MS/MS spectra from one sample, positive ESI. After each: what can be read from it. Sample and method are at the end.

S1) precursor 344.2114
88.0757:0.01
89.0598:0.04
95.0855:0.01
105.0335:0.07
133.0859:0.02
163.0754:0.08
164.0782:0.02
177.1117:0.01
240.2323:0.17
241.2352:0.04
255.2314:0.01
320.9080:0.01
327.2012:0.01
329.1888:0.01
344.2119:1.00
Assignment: Fragments with one fitting formula: 133.0859 C6H13O3+, 89.0598 C4H9O2+. Possible markers: 89.0598 (polyethylene glycol unit). Elutes at 9.6 min.

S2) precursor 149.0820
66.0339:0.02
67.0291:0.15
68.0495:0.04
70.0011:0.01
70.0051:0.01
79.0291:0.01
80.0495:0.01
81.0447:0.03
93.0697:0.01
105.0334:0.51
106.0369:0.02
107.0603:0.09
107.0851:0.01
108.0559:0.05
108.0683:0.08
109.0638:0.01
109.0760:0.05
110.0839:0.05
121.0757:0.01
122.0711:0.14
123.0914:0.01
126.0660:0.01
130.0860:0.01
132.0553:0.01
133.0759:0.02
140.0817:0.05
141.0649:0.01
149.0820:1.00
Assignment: C7H9N4+; most likely C7H8N4 as [M+H]+. No structure assigned. Elutes at 9.6 min.

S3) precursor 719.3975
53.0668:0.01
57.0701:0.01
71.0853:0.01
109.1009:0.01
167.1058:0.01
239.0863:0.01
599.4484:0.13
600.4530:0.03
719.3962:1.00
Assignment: Fragments with one fitting formula: 109.1009 C8H13+, 57.0701 C4H9+. Elutes at 9.8 min.

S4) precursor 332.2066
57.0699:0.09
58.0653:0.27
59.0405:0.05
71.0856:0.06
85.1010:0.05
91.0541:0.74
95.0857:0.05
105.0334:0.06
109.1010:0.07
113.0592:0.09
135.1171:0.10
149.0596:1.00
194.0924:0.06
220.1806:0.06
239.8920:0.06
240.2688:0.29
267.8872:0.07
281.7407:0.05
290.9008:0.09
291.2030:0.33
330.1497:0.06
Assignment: Tentative composition C16H30NO6+. This spectrum alone may not be enough to confirm it. Elutes at 9.8 min.
Peak formulas, by exact mass: 57.0699 C4H9+; 58.0653 C3H8N+; 71.0856 C5H11+; 85.1010 C6H13+; 91.0541 C7H7+; 95.0857 C7H11+; 105.0334 C7H5O+; 109.1010 C8H13+; 113.0592 C6H9O2+; 135.1171 C10H15+; 149.0596 C9H9O2+

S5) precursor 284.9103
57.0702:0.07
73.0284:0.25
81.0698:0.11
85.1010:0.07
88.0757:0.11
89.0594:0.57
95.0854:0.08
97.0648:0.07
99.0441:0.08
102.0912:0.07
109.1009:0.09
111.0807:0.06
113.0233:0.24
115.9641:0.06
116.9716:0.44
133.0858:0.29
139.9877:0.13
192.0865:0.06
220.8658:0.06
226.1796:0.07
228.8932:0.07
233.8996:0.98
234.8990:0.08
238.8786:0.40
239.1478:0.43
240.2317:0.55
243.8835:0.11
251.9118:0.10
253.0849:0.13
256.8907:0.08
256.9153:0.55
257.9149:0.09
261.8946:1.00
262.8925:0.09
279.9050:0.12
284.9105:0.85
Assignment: Reads as inorganic or metal-containing ion. Elutes at 9.8 min.

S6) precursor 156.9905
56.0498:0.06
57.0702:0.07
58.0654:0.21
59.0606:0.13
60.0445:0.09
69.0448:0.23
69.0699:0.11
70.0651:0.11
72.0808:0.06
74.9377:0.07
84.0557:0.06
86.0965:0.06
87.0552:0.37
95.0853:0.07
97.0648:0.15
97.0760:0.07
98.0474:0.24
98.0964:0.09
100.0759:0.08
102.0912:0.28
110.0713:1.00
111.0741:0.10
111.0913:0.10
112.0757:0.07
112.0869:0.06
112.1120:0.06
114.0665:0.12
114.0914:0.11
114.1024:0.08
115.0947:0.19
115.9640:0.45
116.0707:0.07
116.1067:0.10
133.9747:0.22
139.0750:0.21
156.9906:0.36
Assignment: Unassigned. Elutes at 9.6 min.

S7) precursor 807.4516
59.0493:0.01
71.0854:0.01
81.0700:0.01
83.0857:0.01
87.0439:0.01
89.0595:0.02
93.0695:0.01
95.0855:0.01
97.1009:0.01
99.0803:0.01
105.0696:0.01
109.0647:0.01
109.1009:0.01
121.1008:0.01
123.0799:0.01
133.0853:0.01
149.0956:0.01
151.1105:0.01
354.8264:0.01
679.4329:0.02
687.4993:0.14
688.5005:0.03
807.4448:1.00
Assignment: Fragments with one fitting formula: 121.1008 C9H13+, 95.0855 C7H11+, 89.0595 C4H9O2+, 87.0439 C4H7O2+, 81.0700 C6H9+, 59.0493 C3H7O+. Possible markers: 89.0595 (polyethylene glycol unit). Elutes at 9.6 min.

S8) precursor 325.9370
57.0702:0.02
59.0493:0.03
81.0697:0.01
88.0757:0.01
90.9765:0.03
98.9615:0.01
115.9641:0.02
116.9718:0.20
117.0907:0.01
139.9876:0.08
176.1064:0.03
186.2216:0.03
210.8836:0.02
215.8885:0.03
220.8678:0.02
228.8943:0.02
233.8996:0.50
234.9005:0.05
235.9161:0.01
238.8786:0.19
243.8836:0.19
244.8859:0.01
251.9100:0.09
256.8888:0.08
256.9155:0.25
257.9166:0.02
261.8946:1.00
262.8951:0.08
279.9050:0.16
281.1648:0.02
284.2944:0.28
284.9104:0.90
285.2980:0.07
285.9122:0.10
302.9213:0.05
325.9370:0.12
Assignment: Reads as inorganic or metal-containing ion. Elutes at 9.7 min.

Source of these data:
Source given for the study: built environment
Acquired on: Q Exactive
This injection: surface location: garbage_can; method: C18 positive ESI Q Exactive Plus; material: metal surface swab; setting: office building; extract: 50% ethanol
Data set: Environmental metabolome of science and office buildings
Keywords: built environment
Accession: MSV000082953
